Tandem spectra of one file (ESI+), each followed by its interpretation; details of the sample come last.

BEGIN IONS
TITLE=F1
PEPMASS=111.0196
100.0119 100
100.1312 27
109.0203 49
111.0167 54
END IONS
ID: Best ion formula, uncertain: C2H8O3P+. A better scan would help confirm this. Eluted at 484 s.

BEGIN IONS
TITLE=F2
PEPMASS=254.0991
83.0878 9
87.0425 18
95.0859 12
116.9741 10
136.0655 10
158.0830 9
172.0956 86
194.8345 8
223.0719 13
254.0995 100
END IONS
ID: Best ion formula, uncertain: C10H17NNaO5+. Estimated probability 0.57. Eluted at 486 s.
Fragment ions: 87.0425 C4H7O2+ | 95.0859 C7H11+ | 254.0995 precursor
Possible structures for C10H17NO5 [M+Na]+ (probability): 2-[acetyl(2-acetyloxyethyl)amino]ethyl acetate, CC(=O)OCCN(CCOC(C)=O)C(C)=O (38%) | something else (62%)

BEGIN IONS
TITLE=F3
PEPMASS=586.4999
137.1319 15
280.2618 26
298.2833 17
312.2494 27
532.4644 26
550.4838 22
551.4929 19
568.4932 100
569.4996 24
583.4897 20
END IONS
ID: Best ion formula, uncertain: C34H68NO6+. A better scan would help confirm this. Estimated probability 0.85. Eluted at 487 s.
Fragment ions: 137.1319 C10H17+ | 280.2618 C18H34NO+ | 550.4838 C34H64NO4+ | 568.4932 C34H66NO5+

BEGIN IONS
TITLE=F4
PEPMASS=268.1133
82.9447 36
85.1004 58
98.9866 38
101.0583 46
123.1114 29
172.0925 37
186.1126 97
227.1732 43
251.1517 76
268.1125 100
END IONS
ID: Best ion formula, uncertain: C11H19NNaO5+. A better scan would help confirm this. Eluted at 487 s.

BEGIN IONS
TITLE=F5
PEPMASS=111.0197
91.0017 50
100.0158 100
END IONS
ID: Best ion formula, uncertain: C2H8O3P+. A better scan would help confirm this. Eluted at 487 s.

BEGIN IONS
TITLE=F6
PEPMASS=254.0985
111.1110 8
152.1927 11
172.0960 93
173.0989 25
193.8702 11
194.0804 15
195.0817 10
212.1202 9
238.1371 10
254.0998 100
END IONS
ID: C10H17NNaO5+; most likely C10H17NO5 as [M+Na]+. No structure assigned. A better scan would help confirm this. Estimated probability 0.80. Eluted at 488 s.
Fragment ions: 172.0960 C8H14NO3+ | 194.0804 C10H12NO3+ | 254.0998 precursor
Possible structures for C10H17NO5 [M+Na]+ (probability): 2-[acetyl(2-acetyloxyethyl)amino]ethyl acetate, CC(=O)OCCN(CCOC(C)=O)C(C)=O (34%) | (2-acetamido-3-acetyloxybutyl) acetate, CC(=O)NC(COC(C)=O)C(C)OC(C)=O (3%) | something else (63%)

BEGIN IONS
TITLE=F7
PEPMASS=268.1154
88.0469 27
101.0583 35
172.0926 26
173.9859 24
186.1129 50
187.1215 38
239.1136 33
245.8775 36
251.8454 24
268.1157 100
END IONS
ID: Ion formula C11H19NNaO5+; adduct and structure open. A better scan would help confirm this. Eluted at 488 s.

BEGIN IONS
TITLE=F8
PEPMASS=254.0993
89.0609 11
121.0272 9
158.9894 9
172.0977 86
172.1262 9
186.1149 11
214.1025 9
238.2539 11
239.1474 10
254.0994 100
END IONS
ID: Best ion formula, uncertain: C10H17NNaO5+. Estimated probability 0.57. Eluted at 489 s.
Fragment ions: 89.0609 C4H9O2+ | 172.0977 C8H14NO3+ | 254.0994 precursor
Possible structures for C10H17NO5 [M+Na]+ (probability): 2-[acetyl(2-acetyloxyethyl)amino]ethyl acetate, CC(=O)OCCN(CCOC(C)=O)C(C)=O (38%) | something else (62%)

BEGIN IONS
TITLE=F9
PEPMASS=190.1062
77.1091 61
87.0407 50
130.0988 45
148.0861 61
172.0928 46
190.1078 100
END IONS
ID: Best ion formula, uncertain: C8H16NO4+. A better scan would help confirm this. Eluted at 489 s.

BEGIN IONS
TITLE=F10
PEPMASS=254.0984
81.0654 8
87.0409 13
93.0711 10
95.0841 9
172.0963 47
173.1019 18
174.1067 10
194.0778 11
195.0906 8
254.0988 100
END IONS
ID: Best ion formula, uncertain: C10H17NNaO5+. A better scan would help confirm this. Eluted at 490 s.

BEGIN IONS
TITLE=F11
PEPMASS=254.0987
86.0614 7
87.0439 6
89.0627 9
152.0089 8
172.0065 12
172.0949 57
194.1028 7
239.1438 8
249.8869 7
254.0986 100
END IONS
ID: C10H17NNaO5+; most likely C10H17NO5 as [M+Na]+. No structure assigned. A better scan would help confirm this. Estimated probability 0.81. Eluted at 495 s.
Fragment ions: 86.0614 C4H8NO+ | 87.0439 C4H7O2+ | 172.0949 C6H15NNaO3+ | 194.1028 C7H16NO5+ | 254.0986 precursor
Possible structures for C10H17NO5 [M+Na]+ (probability): 2-[acetyl(2-acetyloxyethyl)amino]ethyl acetate, CC(=O)OCCN(CCOC(C)=O)C(C)=O (47%) | something else (53%)

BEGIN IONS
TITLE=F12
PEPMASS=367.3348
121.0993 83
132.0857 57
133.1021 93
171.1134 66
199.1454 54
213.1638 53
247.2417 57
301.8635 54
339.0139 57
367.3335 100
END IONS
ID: Best ion formula, uncertain: C27H43+. A better scan would help confirm this. Some main peaks are unassigned, so the spectrum may be mixed. Eluted at 495 s.

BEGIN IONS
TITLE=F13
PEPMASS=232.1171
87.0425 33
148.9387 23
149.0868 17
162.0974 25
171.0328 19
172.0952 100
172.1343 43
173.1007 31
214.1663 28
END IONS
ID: Mass differences fit C2H4O2 to 172.0952. Low-mass fragments fit 172.1343 C9H18NO2+, 87.0425 C4H7O2+. Formula candidates: C10H18NO5+ (43% of fragment height). Eluted at 495 s.

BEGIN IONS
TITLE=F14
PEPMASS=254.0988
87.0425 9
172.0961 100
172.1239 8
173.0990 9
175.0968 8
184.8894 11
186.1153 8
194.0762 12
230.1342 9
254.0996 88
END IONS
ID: [M+Na]+ of C10H17NO5; best candidate, uncertain: 2-[acetyl(2-acetyloxyethyl)amino]ethyl acetate, CC(=O)OCCN(CCOC(C)=O)C(C)=O. Class: Carboxylic acids and derivatives. A better scan would help confirm this. Estimated probability 0.50. Eluted at 496 s.
Fragment ions: 172.0961 C8H14NO3+ | 175.0968 C8H15O4+ | 254.0996 precursor
Possible structures for C10H17NO5 [M+Na]+ (probability): 2-[acetyl(2-acetyloxyethyl)amino]ethyl acetate, CC(=O)OCCN(CCOC(C)=O)C(C)=O (50%) | something else (50%)

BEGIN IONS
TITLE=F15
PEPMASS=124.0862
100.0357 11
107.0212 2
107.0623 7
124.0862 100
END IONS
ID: Best ion formula, uncertain: C6H10N3+. A better scan would help confirm this. Eluted at 496 s.

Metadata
Organism: Homo sapiens
Acquired on: maXis
Run details: material: skin swab, Foot; time: week 0; method: C18 positive ESI, maXis Q-TOF; clinical group: healthy; treatment: personal products before study
Data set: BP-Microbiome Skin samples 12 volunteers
